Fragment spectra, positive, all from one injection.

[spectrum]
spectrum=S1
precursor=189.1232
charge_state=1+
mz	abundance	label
143.1178	999	C7H15N2O+ (CH2O2 lost)
86.0964	978	C5H12N+
132.1018	733	C6H14NO2+ (C2H3NO lost)
160.1332	335
164.9845	285
75.0553	229	C2H7N2O+
86.0600	227	C4H8NO+
84.0807	100	C5H10N+
165.9872	70
116.9631	59
161.1367	58
113.9638	50
189.1216	43	precursor
129.1018	43	C6H13N2O+ (C2H4O2 lost)
149.0124	42
70.0288	39
69.0700	36
134.9738	32
70.0652	28
90.9477	28
140.0412	26
72.0808	25
148.0972	25
146.9738	25
146.0599	24
126.0913	23
142.0863	23
72.9371	21
131.9742	20
131.0018	20
Likely Gly-Leu, CC(C)CC(NC(=O)CN)C(=O)O or a close isomer (C8H16N2O3, [M+H]+). Likely class: Carboxylic acids and derivatives. Confidence 0.77. Retention 143 s.
Possible structures for C8H16N2O3 [M+H]+ (probability): Gly-Leu, CC(C)CC(NC(=O)CN)C(=O)O: 0.77; Gly-Ile, CCC(C)C(NC(=O)CN)C(=O)O: 0.04; not listed: 0.19

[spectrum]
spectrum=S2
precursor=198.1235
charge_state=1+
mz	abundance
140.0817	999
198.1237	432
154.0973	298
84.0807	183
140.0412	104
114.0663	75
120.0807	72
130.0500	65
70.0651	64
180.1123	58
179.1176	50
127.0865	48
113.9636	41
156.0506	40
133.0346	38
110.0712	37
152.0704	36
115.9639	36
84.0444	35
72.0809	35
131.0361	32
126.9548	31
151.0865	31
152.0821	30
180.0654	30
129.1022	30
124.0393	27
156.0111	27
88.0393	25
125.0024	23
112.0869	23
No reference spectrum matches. Ranked ion formulas (unconfirmed): C9H16N3O2+, score 0.53. If C9H16N3O2+: peaks explained: 180.1123 C9H14N3O+, 154.0973 C7H12N3O+, 140.0817 C6H10N3O+, 127.0865 C6H11N2O+, 120.0807 C8H10N+, 114.0663 C4H8N3O+, 84.0807 C5H10N+, 70.0651 C4H8N+. Retention 134 s.

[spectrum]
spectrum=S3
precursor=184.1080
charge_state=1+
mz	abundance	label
184.1081	999	precursor
74.0712	307
113.9636	301
114.0913	264	C6H12NO+ (C2H2N2O lost)
112.0505	140	C4H6N3O+ (C4H8O lost)
72.0808	109	C4H10N+
131.9743	96
141.9587	89
138.1025	86	C7H12N3+ (CH2O2 lost)
84.0807	76	C5H10N+
111.0440	75	C6H7O2+ (C2H7N3 lost)
159.9689	75
72.9371	68
126.0438	63
166.0976	62	C8H12N3O+ (H2O lost)
124.0755	50	C7H10NO+ (CH4N2O lost)
139.0864	48	C7H11N2O+ (CH3NO lost)
57.0451	39	C2H5N2+
113.0581	37
84.9598	32
166.0497	32
114.9649	31
90.9477	31
110.0600	30	C6H8NO+ (C2H6N2O lost)
86.0965	27	C5H12N+ (C3H2N2O2 lost)
160.9710	25
140.0706	24	C7H10NO2+ (CH4N2 lost)
142.0863	24	C7H12NO2+ (CH2N2 lost)
161.0291	23
85.0647	23	C5H9O+ (C3H5N3O lost)
133.0345	22
138.0915	21
143.0185	19
110.0710	19	C5H8N3+ (C3H6O2 lost)
166.0860	18
142.9608	12
Best ion formula, uncertain: C8H14N3O2+. A better scan would help confirm this. Confidence 0.83. Retention 138 s.

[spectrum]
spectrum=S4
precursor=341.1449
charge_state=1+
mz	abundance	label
116.0705	999	C5H10NO2+
169.0607	643	C7H9N2O3+
70.0652	513	C4H8N+
173.0920	351	C7H13N2O3+
226.1547	326	C11H20N3O2+
84.0807	198	C5H10N+
153.1386	126	C9H17N2+
209.1280	106	C11H17N2O2+
136.0756	91	C8H10NO+
181.1332	90	C10H17N2O+
86.0964	83	C5H12N+
72.0808	74	C4H10N+
226.0816	74	C9H12N3O4+
131.0813	63	C5H11N2O2+
323.1711	61
141.1021	58	C7H13N2O+
110.0713	58	C5H8N3+
270.1085	57	C11H16N3O5+ (C3H5NO lost)
323.1336	53	C14H19N4O5+ (H2O lost)
208.0707	47	C9H10N3O3+
224.1027	44	C10H14N3O3+
130.0860	42	C6H12NO2+
182.0807	38
127.0499	37
99.0551	36
127.0865	32
70.0289	31
84.0444	30
169.0971	29
155.0814	27
86.0599	27
166.0610	24
227.1145	24
129.1019	23
88.0394	23
159.0763	23
Best ion formula, uncertain: C14H21N4O6+. Confidence 0.57. Retention 132 s.

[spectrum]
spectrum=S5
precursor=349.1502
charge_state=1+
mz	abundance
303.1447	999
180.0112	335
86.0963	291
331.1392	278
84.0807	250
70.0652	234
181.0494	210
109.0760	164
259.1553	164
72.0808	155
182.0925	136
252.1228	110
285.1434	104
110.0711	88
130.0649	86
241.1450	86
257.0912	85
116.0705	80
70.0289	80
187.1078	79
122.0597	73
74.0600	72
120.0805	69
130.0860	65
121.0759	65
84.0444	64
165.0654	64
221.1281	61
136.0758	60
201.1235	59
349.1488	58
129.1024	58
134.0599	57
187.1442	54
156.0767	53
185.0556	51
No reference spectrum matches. No formula scored well. Low-mass fragments fit 156.0767 C6H10N3O2+, 136.0758 C8H10NO+, 130.0649 C9H8N+, 129.1024 C6H13N2O+, 121.0759 C7H9N2+, 120.0805 C8H10N+, 116.0705 C5H10NO2+, 110.0711 C5H8N3+, 109.0760 C6H9N2+, 86.0963 C5H12N+, 84.0807 C5H10N+, 84.0444 C4H6NO+, 74.0600 C3H8NO+, 72.0808 C4H10N+, 70.0652 C4H8N+, 70.0289 C3H4NO+. Retention 135 s.

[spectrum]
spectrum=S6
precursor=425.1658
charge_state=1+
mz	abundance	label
120.0807	999	C8H10N+
207.1127	466	C11H15N2O2+
191.0660	453	C6H11N2O5+
70.0652	393	C4H8N+
203.0661	242	C7H11N2O5+
84.0807	198	C5H10N+
136.0757	182	C8H10NO+
162.0913	180	C10H12NO+
278.0976	177	C9H16N3O7+
86.0963	164	C5H12N+
110.0711	125	C5H8N3+
72.0808	107	C4H10N+
145.0608	103	C5H9N2O3+
116.0702	103	C5H10NO2+
76.0392	98	C2H6NO2+
60.0447	96	C2H6NO+
84.0443	94	C4H6NO+
70.0289	94	C3H4NO+
129.1022	90	C6H13N2O+
235.1069	86	C12H15N2O3+
173.0560	83	C6H9N2O4+
130.0865	65	C6H12NO2+
156.0763	64	C6H10N3O2+
182.0813	58	C9H12NO3+
147.1126	54	C6H15N2O2+
86.0601	52	C4H8NO+
101.0709	51	C4H9N2O+
88.0393	49	C3H6NO2+
133.0606	48	C4H9N2O3+
217.0971	45	C12H13N2O2+
74.0600	44	C3H8NO+
128.0706	42	C6H10NO2+
208.1081	42	C10H14N3O2+
102.0548	41	C4H8NO2+
260.0872	37
155.0815	37
Best ion formula, uncertain: C18H25N4O8+. Confidence 0.54. Retention 138 s.

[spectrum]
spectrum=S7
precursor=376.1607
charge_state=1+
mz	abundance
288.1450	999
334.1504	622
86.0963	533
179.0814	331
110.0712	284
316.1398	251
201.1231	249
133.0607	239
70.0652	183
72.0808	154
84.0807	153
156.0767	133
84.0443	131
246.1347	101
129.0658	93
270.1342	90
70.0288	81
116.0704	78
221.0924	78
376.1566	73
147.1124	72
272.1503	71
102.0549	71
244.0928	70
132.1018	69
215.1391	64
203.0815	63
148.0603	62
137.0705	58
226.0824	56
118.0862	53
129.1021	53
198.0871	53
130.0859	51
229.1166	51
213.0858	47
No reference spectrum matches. Ranked ion formulas (unconfirmed): C17H22N5O5+, score 0.33. Low-mass fragments fit 156.0767 C6H10N3O2+, 147.1124 C6H15N2O2+, 132.1018 C6H14NO2+, 129.1021 C6H13N2O+, 129.0658 C5H9N2O2+, 118.0862 C5H12NO2+, 116.0704 C5H10NO2+, 110.0712 C5H8N3+, 102.0549 C4H8NO2+, 86.0963 C5H12N+, 84.0807 C5H10N+, 84.0443 C4H6NO+, 72.0808 C4H10N+, 70.0652 C4H8N+, 70.0288 C3H4NO+. Retention 150 s.

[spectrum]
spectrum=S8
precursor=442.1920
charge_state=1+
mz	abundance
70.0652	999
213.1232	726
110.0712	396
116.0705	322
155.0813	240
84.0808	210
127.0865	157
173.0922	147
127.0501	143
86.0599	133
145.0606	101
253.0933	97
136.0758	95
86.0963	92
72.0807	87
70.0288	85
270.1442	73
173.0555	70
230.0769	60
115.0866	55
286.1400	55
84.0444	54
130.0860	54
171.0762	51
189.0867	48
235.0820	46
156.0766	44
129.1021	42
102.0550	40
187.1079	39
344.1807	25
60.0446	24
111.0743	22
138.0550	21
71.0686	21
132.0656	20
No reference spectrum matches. Ranked ion formulas (unconfirmed): C18H28N5O8+, score 0.14. Low-mass fragments fit 173.0922 C7H13N2O3+, 173.0555 C6H9N2O4+, 171.0762 C7H11N2O3+, 155.0813 C7H11N2O2+, 145.0606 C5H9N2O3+, 136.0758 C8H10NO+, 130.0860 C6H12NO2+, 127.0865 C6H11N2O+, 127.0501 C5H7N2O2+, 116.0705 C5H10NO2+, 115.0866 C5H11N2O+, 110.0712 C5H8N3+, 86.0963 C5H12N+, 86.0599 C4H8NO+, 84.0808 C5H10N+, 84.0444 C4H6NO+, 72.0807 C4H10N+, 70.0652 C4H8N+, 70.0288 C3H4NO+. Retention 134 s.

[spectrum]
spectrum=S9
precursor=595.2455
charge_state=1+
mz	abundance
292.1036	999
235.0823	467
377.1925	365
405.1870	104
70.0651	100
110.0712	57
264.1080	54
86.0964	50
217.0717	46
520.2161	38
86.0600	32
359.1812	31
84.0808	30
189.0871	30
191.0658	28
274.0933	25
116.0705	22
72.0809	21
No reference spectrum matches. No formula scored well. Low-mass fragments fit 110.0712 C5H8N3+, 70.0651 C4H8N+. Retention 138 s.

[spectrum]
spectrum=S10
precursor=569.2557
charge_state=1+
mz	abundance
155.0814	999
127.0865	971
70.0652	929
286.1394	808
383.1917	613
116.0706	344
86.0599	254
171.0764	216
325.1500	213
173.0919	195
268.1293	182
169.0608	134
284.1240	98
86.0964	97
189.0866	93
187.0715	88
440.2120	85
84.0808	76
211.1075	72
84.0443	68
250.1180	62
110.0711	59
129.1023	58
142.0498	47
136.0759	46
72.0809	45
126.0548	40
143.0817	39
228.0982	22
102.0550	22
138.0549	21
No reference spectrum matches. No formula scored well. Low-mass fragments fit 173.0919 C7H13N2O3+, 171.0764 C7H11N2O3+, 169.0608 C7H9N2O3+, 155.0814 C7H11N2O2+, 129.1023 C6H13N2O+, 127.0865 C6H11N2O+, 116.0706 C5H10NO2+, 110.0711 C5H8N3+, 86.0964 C5H12N+, 86.0599 C4H8NO+, 84.0808 C5H10N+, 84.0443 C4H6NO+, 70.0652 C4H8N+. Retention 141 s.

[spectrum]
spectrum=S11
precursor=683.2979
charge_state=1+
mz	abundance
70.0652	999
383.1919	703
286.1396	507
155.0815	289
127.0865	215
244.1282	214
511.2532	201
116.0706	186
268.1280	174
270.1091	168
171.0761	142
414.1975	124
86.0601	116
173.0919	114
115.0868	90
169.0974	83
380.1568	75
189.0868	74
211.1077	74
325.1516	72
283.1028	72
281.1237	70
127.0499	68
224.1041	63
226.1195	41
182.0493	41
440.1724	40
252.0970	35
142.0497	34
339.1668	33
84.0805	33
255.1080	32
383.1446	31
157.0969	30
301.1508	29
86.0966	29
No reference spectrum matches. No formula scored well. Low-mass fragments fit 173.0919 C7H13N2O3+, 171.0761 C7H11N2O3+, 169.0974 C8H13N2O2+, 155.0815 C7H11N2O2+, 127.0865 C6H11N2O+, 127.0499 C5H7N2O2+, 116.0706 C5H10NO2+, 115.0868 C5H11N2O+, 86.0601 C4H8NO+, 70.0652 C4H8N+. Retention 139 s.

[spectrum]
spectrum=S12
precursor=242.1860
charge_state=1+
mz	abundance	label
225.1594	999	C12H21N2O2+ (NH3 lost)
242.1859	420	precursor
84.0807	164	C5H10N+
197.1645	140	C11H21N2O+ (CH3NO lost)
141.1021	139	C7H13N2O+
196.1083	125
126.0662	96	C5H8N3O+
86.0964	84	C5H12N+
83.0603	79	C4H7N2+
129.1021	55	C6H13N2O+
70.0652	55	C4H8N+
71.0491	48	C4H7O+
180.0841	46
196.1441	43	C10H18N3O+ (C2H6O lost)
112.0368	41
224.0892	34
112.0756	34
153.0521	34
178.0987	24
Ion C12H24N3O2+, likely [M+H]+ of C12H23N3O2; structure open. Confidence 0.71. Retention 142 s.
Possible structures for C12H23N3O2 [M+H]+ (probability): 3-(4-aminobutyl)-6-(2-methylpropyl)piperazine-2,5-dione, CC(C)CC1NC(=O)C(CCCCN)NC1=O: 0.40; 3-(4-aminobutyl)-6-[(2S)-butan-2-yl]piperazine-2,5-dione, CCC(C)C1NC(=O)C(CCCCN)NC1=O (in silico): 0.10; not listed: 0.50

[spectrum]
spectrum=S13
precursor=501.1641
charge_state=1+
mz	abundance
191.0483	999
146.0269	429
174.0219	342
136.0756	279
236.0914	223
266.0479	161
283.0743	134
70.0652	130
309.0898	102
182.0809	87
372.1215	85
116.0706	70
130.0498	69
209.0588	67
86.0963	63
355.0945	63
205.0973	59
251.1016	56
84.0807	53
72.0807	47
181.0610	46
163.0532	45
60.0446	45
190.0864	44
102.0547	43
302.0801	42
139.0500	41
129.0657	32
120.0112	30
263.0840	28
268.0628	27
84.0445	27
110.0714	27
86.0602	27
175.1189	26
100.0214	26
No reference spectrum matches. No formula scored well. Low-mass fragments fit 136.0756 C8H10NO+, 130.0498 C5H8NO3+, 116.0706 C5H10NO2+, 86.0963 C5H12N+, 84.0807 C5H10N+, 70.0652 C4H8N+. Retention 144 s.

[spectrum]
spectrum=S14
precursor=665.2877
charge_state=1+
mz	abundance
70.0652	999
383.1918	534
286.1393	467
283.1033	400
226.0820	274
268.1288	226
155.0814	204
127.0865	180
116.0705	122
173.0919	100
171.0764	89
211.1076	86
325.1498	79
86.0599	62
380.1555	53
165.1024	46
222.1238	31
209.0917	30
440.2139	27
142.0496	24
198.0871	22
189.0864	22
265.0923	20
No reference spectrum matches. No formula scored well. Low-mass fragments fit 173.0919 C7H13N2O3+, 171.0764 C7H11N2O3+, 155.0814 C7H11N2O2+, 127.0865 C6H11N2O+, 116.0705 C5H10NO2+, 86.0599 C4H8NO+, 70.0652 C4H8N+. Retention 148 s.

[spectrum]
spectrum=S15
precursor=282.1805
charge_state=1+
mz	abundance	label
282.1809	999	precursor
236.1755	827	C13H22N3O+ (CH2O2 lost)
110.0712	302	C5H8N3+
156.0767	230	C6H10N3O2+
84.0808	147	C5H10N+
112.0869	69	C5H10N3+
95.0603	59	C5H7N2+
221.1649	59	C13H21N2O+ (CH3NO2 lost)
86.0964	57	C5H12N+
238.1913	55	C13H24N3O+ (CO2 lost)
109.1012	45	C8H13+
70.0652	45	C4H8N+
120.0809	41	C8H10N+
72.0806	35	C4H10N+
70.0288	35	C3H4NO+
218.1648	31
237.1585	29
177.1019	28
130.0866	24
104.0529	21
136.0868	20
264.1696	18
129.1022	18
116.0705	18
128.0819	18
85.0282	17
Likely 3-(1H-imidazol-5-yl)-2-(octanoylamino)propanoic acid, CCCCCCCC(=O)NC(Cc1cnc[nH]1)C(=O)O or a close isomer (C14H23N3O3, [M+H]+). Likely class: Carboxylic acids and derivatives. Confidence 0.78. Retention 153 s.
Possible structures for C14H23N3O3 [M+H]+ (probability): 3-(1H-imidazol-5-yl)-2-(octanoylamino)propanoic acid, CCCCCCCC(=O)NC(Cc1cnc[nH]1)C(=O)O: 0.21; not listed: 0.79

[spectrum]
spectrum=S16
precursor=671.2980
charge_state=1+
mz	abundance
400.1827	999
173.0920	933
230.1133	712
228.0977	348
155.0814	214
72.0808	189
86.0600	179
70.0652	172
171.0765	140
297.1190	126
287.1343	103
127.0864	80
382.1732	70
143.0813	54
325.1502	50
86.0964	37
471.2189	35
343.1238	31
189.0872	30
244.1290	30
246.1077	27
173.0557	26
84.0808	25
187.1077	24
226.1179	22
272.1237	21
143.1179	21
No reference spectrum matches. No formula scored well. Low-mass fragments fit 173.0920 C7H13N2O3+, 171.0765 C7H11N2O3+, 155.0814 C7H11N2O2+, 143.0813 C6H11N2O2+, 127.0864 C6H11N2O+, 86.0600 C4H8NO+, 72.0808 C4H10N+, 70.0652 C4H8N+. Retention 143 s.

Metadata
Source: Nasua nasua
Mass spectrometer: Q Exactive
Sample: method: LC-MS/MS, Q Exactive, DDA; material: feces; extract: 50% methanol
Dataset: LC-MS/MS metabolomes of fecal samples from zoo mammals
Keywords: Feces
